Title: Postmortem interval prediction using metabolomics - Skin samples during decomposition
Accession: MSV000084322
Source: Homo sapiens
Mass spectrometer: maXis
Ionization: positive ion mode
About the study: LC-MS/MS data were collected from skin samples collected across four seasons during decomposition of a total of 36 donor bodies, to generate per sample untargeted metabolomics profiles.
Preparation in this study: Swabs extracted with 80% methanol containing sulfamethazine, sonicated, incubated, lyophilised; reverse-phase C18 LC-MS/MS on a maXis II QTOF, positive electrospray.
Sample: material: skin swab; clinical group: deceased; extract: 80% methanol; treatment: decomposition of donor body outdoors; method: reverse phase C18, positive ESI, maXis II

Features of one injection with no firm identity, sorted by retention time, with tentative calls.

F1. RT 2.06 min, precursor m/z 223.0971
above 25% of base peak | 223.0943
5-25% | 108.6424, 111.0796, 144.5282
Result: Ion formula probably C12H15O4+. A better scan would help confirm this.
Fragment ions: 111.0796 = C7H11O+; 223.0943 = C12H15O4+ precursor

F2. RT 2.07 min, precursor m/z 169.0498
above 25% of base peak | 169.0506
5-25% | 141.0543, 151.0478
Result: C8H9O4+; most likely C8H8O4 as [M+H]+. No structure assigned. A better scan would help confirm this.
Fragment ions: 141.0543 = C7H9O3+; 169.0506 = C8H9O4+ precursor
Chance of each structure for C8H8O4 [M+H]+: 2,6-Dimethoxyquinone, COC1=CC(=O)C=C(OC)C1=O: 30%; 2,5-Dimethoxy-1,4-benzoquinone, COC1=CC(=O)C(OC)=CC1=O: 15%; 4,5-dimethoxycyclohexa-3,5-diene-1,2-dione, COC1=CC(=O)C(=O)C=C1OC: 8%; 3,5-dimethoxycyclohexa-3,5-diene-1,2-dione, COC1=CC(=O)C(=O)C(OC)=C1: 5%; none of these: 42%

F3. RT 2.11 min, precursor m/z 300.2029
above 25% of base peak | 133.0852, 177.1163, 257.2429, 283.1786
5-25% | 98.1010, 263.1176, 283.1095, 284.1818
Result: Neutral losses: NH3 to 283.1786. Ranked ion formulas (unconfirmed): C18H26N3O+ 0.59. The first would be C18H25N3O as [M+H]+. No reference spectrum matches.

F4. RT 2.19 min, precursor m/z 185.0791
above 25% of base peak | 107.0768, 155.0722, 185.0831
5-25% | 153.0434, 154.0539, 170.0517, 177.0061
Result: Ion formula probably C9H13O4+. A better scan would help confirm this.

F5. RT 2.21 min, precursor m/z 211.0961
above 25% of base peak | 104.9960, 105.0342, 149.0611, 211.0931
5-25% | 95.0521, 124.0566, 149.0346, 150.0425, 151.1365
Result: Ion formula probably C11H15O4+.
Fragment ions: 105.0342 = C7H5O+; 149.0611 = C9H9O2+
Chance of each structure for C11H14O4 [M+H]+: 2-(2-Hydroxyethoxy)ethyl benzoate, O=C(OCCOCCO)c1ccccc1: 17%; none of these: 83%

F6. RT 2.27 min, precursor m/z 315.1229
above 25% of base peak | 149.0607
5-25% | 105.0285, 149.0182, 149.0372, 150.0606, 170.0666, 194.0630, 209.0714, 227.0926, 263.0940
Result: C18H19O5+; most likely C18H18O5 as [M+H]+. No structure assigned. A better scan would help confirm this.
Fragment ions: 149.0607 = C9H9O2+; 227.0926 = C11H15O5+; 263.0940 = C14H15O5+
Chance of each structure for C18H18O5 [M+H]+: Diethylene glycol dibenzoate, O=C(OCCOCCOC(=O)c1ccccc1)c1ccccc1: 13%; none of these: 87%

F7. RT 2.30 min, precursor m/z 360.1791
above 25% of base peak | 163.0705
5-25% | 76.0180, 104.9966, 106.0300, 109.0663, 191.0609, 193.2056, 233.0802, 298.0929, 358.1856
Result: Ion formula probably C20H26NO5+. A better scan would help confirm this. Some main peaks are unassigned, so the spectrum may be mixed.

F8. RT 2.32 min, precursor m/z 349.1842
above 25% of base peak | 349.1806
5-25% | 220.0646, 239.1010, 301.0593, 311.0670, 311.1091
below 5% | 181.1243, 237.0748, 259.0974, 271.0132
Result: Ion formula probably C14H30NaO8+. Another ion of the same compound would help confirm this.

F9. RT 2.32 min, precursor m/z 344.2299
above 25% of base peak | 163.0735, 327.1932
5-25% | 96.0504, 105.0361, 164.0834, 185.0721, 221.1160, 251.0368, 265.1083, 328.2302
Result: Ion formula probably C14H34NO8+. A better scan would help confirm this. Some main peaks are unassigned, so the spectrum may be mixed.

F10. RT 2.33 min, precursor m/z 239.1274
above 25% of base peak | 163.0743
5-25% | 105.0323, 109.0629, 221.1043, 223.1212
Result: C13H19O4+; most likely C13H18O4 as [M+H]+. No structure assigned. Likely class: Benzene and substituted derivatives. A better scan would help confirm this.
Fragment ions: 105.0323 = C7H5O+; 163.0743 = C10H11O2+
Chance of each structure for C13H18O4 [M+H]+: 1-(2-hydroxypropoxy)propan-2-yl benzoate, CC(O)COCC(C)OC(=O)c1ccccc1: 30%; 3-(3-hydroxypropoxy)propyl benzoate, O=C(OCCCOCCCO)c1ccccc1: 11%; 2-(2-hydroxypropoxy)propyl benzoate, CC(O)COC(C)COC(=O)c1ccccc1: 5%; 1-(1-hydroxypropan-2-yloxy)propan-2-yl benzoate, CC(CO)OCC(C)OC(=O)c1ccccc1: 5%; 2-(1-hydroxypropan-2-yloxy)propyl benzoate, CC(CO)OC(C)COC(=O)c1ccccc1: 3%; none of these: 46%

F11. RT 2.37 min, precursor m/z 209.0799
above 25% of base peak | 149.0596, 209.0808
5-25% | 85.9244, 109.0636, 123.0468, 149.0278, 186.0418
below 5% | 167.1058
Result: The ion is C11H13O4+. A better scan would help confirm this.

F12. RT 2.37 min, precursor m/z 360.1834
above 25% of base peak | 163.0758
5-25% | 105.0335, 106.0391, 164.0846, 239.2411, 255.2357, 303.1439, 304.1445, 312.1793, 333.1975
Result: [M+NH4]+ of C20H22O5; a weak lead is Di(propylene glycol) dibenzoate, CC(COCC(C)OC(=O)c1ccccc1)OC(=O)c1ccccc1 or something close to it. A better scan would help confirm this.
Fragment ions: 105.0335 = C7H5O+; 163.0758 = C10H11O2+
Chance of each structure for C20H22O5 [M+NH4]+: Di(propylene glycol) dibenzoate, CC(COCC(C)OC(=O)c1ccccc1)OC(=O)c1ccccc1: 23%; 2-(2-benzoyloxypropoxy)propyl benzoate, CC(COC(=O)c1ccccc1)OCC(C)OC(=O)c1ccccc1: 8%; 2-(1-benzoyloxypropan-2-yloxy)propyl benzoate, CC(COC(=O)c1ccccc1)OC(C)COC(=O)c1ccccc1: 7%; 3-(3-benzoyloxypropoxy)propyl benzoate, O=C(OCCCOCCCOC(=O)c1ccccc1)c1ccccc1: 6%; none of these: 56%

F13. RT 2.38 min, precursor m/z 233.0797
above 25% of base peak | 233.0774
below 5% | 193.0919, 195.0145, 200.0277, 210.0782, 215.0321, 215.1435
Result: Ion formula probably C11H14NaO4+. Another ion of the same compound would help confirm this.

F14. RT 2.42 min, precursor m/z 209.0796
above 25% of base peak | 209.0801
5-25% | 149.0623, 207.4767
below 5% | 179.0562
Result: Ion formula probably C11H13O4+. A better scan would help confirm this.

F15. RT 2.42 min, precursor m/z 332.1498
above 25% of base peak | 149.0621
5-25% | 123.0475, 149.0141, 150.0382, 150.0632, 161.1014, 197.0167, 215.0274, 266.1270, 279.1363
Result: Ion formula probably C18H22NO5+. Some main peaks are unassigned, so the spectrum may be mixed.

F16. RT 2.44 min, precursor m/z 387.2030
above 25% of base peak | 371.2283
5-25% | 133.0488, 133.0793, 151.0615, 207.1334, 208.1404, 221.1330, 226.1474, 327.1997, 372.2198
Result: Ion formula probably C19H31O8+. A better scan would help confirm this. Some main peaks are unassigned, so the spectrum may be mixed.

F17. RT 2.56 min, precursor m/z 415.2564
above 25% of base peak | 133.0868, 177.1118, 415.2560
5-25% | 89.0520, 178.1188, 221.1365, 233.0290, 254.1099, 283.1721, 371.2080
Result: Tentatively Nonaethylene glycol, OCCOCCOCCOCCOCCOCCOCCOCCOCCO (C18H38O10, [M+H]+).
Fragment ions: 133.0868 = C6H13O3+; 177.1118 = C8H17O4+; 221.1365 = C10H21O5+; 283.1721 = C12H27O7+; 415.2560 = C18H39O10+ precursor
Chance of each structure for C18H38O10 [M+H]+: Nonaethylene glycol, OCCOCCOCCOCCOCCOCCOCCOCCOCCO: 63%; none of these: 37%

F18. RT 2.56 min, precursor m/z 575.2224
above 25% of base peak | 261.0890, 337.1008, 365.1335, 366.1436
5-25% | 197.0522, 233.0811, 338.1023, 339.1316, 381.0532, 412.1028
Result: C31H36NaO9+; most likely C31H36O9 as [M+Na]+. No structure assigned. A better scan would help confirm this.
Fragment ions: 365.1335 = C20H22NaO5+

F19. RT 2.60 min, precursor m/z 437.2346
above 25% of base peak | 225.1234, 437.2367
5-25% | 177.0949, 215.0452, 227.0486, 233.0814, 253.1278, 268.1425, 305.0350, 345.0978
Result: Ion formula probably C18H38NaO10+. Another ion of the same compound would help confirm this.

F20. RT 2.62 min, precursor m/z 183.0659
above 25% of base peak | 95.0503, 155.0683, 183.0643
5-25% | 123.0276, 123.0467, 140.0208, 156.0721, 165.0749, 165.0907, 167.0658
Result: Ion formula probably C9H11O4+.

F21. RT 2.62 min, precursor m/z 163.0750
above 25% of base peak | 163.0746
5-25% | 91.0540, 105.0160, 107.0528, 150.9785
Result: C10H11O2+; most likely C10H10O2 as [M+H]+. No structure assigned.

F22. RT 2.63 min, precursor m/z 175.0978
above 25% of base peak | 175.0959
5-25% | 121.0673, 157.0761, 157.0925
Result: The ion is C8H15O4+. A better scan would help confirm this.

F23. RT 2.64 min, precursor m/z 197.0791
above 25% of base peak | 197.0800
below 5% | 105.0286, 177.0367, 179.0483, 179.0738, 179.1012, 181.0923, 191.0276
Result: The ion is C8H14NaO4+. Another ion of the same compound would help confirm this.

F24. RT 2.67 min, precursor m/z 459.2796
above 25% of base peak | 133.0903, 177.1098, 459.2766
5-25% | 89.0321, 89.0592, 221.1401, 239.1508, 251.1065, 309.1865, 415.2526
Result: The ion is C20H43O11+.

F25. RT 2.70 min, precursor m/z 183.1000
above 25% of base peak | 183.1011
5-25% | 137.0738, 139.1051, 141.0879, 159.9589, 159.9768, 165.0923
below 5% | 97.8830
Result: Ion formula probably C10H15O3+. A better scan would help confirm this.

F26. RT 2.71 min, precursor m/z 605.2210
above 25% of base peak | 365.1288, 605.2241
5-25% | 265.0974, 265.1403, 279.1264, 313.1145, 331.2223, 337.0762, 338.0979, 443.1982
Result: [M+Na]+ of C28H38O13; a weak lead is Lyoniresinol 9'-glucoside, COc1cc(C2c3c(cc(OC)c(O)c3OC)CC(CO)C2COC2OC(CO)C(O)C(O)C2O)cc(OC)c1O or something close to it. A better scan would help confirm this.
Fragment ions: 265.1403 = C13H22NaO4+; 313.1145 = C11H21O10+; 331.2223 = C19H32NaO3+; 365.1288 = C11H25O13+; 605.2241 = C28H38NaO13+ precursor
Chance of each structure for C28H38O13 [M+Na]+: Lyoniresinol 9'-glucoside, COc1cc(C2c3c(cc(OC)c(O)c3OC)CC(CO)C2COC2OC(CO)C(O)C(O)C2O)cc(OC)c1O: 52%; none of these: 48%

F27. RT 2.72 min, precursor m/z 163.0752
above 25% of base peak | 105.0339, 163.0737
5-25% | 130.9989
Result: The ion is C10H11O2+. A better scan would help confirm this.
Fragment ions: 105.0339 = C7H5O+; 163.0737 = C10H11O2+ precursor
Chance of each structure: Benzoylacetone, CC(=O)CC(=O)c1ccccc1 as [M+H]+: 27%; Allyl benzoate, C=CCOC(=O)c1ccccc1 as [M+H]+: 18%; 3-hydroxypropyl benzoate, O=C(OCCCO)c1ccccc1 as [M+H-H2O]+: 5%; none of these: 50%

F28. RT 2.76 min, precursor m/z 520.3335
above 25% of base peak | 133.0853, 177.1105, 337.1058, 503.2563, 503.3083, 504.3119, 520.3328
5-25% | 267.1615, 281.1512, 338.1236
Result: Ion formula probably C22H50NO12+. A better scan would help confirm this.
Fragment ions: 133.0853 = C6H13O3+; 177.1105 = C8H17O4+; 281.1512 = C19H21O2+; 503.3083 = C22H47O12+; 520.3328 = C22H50NO12+ precursor

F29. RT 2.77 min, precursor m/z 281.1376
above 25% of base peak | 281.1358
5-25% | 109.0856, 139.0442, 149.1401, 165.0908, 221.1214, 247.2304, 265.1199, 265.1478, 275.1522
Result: Ion formula probably C15H21O5+.

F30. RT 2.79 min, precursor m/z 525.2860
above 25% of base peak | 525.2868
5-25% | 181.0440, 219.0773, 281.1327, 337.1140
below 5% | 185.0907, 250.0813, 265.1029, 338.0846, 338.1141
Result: The ion is C22H46NaO12+. Another ion of the same compound would help confirm this.

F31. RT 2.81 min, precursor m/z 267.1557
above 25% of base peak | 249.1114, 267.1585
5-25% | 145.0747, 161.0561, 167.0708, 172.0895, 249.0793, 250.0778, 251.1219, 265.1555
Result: Ion formula probably C13H24NaO4+. Another ion of the same compound would help confirm this. Some main peaks are unassigned, so the spectrum may be mixed.

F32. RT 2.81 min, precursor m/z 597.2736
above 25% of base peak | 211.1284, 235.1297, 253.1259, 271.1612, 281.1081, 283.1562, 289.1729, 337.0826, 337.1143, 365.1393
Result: The ion is C26H45O15+. A better scan would help confirm this. Some main peaks are unassigned, so the spectrum may be mixed.

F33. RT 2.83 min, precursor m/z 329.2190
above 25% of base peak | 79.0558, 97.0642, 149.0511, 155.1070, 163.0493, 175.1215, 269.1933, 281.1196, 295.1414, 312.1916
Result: Neutral losses: NH3 to 312.1916. Small ions: 79.0558 C6H7+. No confident formula. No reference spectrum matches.

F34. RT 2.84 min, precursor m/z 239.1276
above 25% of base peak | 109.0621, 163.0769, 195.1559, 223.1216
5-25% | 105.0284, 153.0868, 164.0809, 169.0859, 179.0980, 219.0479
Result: The ion is C13H19O4+. A better scan would help confirm this. Some main peaks are unassigned, so the spectrum may be mixed.
